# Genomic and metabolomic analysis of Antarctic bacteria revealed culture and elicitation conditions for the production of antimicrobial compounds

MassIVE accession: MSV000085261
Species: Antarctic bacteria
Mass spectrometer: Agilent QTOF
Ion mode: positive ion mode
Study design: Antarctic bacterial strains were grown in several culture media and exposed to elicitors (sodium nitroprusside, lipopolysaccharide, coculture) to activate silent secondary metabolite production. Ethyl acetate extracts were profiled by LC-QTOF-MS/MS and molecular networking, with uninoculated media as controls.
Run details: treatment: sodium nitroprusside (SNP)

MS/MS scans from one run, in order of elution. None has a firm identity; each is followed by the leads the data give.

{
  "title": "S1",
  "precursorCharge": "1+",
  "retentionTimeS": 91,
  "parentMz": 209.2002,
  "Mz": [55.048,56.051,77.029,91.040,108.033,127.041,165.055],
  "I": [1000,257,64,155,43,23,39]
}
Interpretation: Ion formula probably C13H25N2+. A better scan would help confirm this. Much of the strong signal is not assigned to this ion.

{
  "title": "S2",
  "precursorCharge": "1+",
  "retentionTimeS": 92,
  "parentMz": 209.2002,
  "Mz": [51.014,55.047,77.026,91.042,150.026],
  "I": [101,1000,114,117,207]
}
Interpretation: Ion formula probably C13H25N2+. A better scan would help confirm this. Much of the strong signal is not assigned to this ion.

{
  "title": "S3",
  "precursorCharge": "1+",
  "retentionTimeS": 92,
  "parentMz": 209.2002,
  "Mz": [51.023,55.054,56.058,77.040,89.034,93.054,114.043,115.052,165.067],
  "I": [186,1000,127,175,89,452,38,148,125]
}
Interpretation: The ion is C13H25N2+. A better scan would help confirm this. Confidence 0.96.
Peak formulas, by exact mass: 51.023 C4H3+; 55.054 C4H7+; 77.040 C6H5+
Chance of each structure for C13H24N2 [M+H]+: 0.13 N,N'-dicyclohexylmethanimidamide, C(=NC1CCCCC1)NC1CCCCC1; 0.87 other

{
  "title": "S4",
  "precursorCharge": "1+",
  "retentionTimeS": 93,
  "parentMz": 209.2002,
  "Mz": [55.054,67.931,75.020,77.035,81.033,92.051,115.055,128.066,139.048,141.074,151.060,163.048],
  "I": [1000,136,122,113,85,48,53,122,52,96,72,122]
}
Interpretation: The ion is C13H25N2+. A better scan would help confirm this. Confidence 0.97.
Peak formulas, by exact mass: 55.054 C4H7+

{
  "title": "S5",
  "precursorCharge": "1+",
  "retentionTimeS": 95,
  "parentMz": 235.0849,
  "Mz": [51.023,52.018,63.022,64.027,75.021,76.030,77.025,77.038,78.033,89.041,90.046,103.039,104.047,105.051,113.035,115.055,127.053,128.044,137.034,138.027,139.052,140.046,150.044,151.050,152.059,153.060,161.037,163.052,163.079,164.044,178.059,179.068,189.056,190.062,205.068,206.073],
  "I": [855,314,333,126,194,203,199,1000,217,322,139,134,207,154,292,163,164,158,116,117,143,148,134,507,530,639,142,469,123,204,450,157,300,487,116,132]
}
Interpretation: The ion is C15H11N2O+. A better scan would help confirm this. Much of the strong signal is not assigned to this ion.

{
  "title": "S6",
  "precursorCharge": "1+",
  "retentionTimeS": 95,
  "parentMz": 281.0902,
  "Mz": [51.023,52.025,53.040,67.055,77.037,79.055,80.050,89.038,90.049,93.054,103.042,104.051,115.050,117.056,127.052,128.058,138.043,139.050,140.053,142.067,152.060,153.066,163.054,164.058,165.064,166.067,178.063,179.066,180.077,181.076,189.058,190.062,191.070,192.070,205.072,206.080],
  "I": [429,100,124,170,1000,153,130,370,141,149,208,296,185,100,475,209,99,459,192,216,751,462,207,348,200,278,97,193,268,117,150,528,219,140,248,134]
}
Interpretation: C16H13N2O3+; most likely C16H12N2O3 as [M+H]+. No structure assigned. A better scan would help confirm this. Confidence 0.78.
Peak formulas, by exact mass: 51.023 C4H3+; 53.040 C4H5+; 67.055 C5H7+; 77.037 C6H5+; 79.055 C6H7+; 80.050 C5H6N+; 89.038 C7H5+; 104.051 C7H6N+; 115.050 C4H7N2O2+; 127.052 C10H7+; 139.050 C6H7N2O2+; 163.054 C13H7+; 165.064 C8H9N2O2+; 178.063 C13H8N+; 181.076 C12H9N2+

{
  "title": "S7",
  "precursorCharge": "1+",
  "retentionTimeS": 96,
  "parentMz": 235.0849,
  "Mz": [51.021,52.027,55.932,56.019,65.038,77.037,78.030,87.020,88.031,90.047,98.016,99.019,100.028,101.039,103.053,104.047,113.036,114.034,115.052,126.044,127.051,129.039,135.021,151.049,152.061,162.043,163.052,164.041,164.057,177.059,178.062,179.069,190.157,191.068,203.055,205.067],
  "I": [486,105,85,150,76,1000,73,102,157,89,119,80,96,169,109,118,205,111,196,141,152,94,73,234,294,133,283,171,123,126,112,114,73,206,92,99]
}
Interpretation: Ion formula probably C15H11N2O+.

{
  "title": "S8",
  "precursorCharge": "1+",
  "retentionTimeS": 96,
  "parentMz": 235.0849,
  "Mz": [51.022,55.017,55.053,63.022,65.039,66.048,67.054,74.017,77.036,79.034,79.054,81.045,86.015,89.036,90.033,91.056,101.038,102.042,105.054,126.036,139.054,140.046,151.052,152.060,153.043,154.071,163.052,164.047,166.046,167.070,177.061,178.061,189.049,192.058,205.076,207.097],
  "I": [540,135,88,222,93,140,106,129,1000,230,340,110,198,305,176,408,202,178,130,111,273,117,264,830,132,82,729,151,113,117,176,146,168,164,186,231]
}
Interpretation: The ion is C15H11N2O+. A better scan would help confirm this.

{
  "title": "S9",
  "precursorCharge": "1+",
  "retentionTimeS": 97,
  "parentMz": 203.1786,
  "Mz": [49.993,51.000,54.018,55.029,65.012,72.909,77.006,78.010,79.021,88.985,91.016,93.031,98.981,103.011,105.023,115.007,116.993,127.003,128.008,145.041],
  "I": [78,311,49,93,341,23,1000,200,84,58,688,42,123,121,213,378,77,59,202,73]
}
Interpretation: The ion is C15H23+. A better scan would help confirm this. Much of the strong signal is not assigned to this ion.

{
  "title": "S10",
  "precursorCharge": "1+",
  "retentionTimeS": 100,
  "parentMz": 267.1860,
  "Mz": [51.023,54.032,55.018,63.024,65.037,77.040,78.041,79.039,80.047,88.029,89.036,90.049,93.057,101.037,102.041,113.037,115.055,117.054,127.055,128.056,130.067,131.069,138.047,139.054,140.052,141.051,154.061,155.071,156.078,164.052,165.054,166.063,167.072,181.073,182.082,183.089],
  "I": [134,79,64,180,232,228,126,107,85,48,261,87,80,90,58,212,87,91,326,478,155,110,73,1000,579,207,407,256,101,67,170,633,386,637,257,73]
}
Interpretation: Likely calcium adduct ion: CaC14H29NO+. Confidence 0.55.

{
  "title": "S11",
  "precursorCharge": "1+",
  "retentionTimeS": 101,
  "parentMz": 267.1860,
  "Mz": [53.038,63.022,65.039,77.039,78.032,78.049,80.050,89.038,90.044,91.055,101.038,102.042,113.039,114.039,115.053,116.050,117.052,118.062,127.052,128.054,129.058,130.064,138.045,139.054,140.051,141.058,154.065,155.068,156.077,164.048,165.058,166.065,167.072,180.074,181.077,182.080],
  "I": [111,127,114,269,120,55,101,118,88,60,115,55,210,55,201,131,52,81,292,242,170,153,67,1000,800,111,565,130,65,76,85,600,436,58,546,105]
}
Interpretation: Likely calcium adduct ion: CaC14H29NO+. Confidence 0.55.

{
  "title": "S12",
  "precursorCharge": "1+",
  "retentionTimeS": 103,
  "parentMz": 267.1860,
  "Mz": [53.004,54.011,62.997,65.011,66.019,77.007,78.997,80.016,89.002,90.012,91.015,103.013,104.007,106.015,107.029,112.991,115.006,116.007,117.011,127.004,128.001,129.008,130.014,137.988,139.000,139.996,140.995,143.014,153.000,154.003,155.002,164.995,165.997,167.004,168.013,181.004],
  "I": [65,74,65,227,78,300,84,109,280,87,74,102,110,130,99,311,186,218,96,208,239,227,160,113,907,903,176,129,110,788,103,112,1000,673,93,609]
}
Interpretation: Ion formula probably C18H23N2+. A better scan would help confirm this. Much of the strong signal is not assigned to this ion.

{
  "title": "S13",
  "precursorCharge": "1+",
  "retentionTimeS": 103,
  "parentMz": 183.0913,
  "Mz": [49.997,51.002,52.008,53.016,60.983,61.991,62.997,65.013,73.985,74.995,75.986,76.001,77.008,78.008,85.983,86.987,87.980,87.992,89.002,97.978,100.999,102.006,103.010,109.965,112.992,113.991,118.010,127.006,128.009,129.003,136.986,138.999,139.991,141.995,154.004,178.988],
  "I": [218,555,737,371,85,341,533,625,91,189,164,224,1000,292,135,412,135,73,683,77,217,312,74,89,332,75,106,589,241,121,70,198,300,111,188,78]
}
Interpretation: The ion is C12H11N2+. A better scan would help confirm this. Much of the strong signal is not assigned to this ion.

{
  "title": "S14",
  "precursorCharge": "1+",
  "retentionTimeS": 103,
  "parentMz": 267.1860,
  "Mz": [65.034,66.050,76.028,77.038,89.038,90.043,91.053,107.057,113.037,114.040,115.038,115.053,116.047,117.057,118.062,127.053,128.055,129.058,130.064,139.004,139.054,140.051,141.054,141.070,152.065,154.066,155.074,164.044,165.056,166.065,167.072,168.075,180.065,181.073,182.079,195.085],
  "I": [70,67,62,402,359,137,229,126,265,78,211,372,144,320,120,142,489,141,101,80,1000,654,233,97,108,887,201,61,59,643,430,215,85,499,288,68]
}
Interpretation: Likely calcium adduct ion: CaC14H29NO+. Confidence 0.55.

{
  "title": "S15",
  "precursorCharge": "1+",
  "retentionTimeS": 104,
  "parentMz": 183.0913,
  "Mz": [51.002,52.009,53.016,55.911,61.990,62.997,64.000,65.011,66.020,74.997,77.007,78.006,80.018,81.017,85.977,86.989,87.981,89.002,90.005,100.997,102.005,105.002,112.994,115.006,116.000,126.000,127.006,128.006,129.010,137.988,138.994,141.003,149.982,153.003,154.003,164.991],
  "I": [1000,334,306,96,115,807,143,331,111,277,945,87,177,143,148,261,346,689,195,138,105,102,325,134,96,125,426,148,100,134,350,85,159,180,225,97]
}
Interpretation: The ion is C12H11N2+. A better scan would help confirm this. Much of the strong signal is not assigned to this ion.

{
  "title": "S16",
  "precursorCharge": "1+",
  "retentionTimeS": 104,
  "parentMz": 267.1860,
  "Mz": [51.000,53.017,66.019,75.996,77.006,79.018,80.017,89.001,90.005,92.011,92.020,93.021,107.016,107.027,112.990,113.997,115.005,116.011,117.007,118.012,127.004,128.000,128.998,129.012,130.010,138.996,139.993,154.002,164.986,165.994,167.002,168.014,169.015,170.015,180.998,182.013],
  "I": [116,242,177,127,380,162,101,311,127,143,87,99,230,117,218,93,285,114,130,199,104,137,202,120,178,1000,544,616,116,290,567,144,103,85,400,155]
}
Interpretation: Ion formula probably C18H23N2+. A better scan would help confirm this. Much of the strong signal is not assigned to this ion.
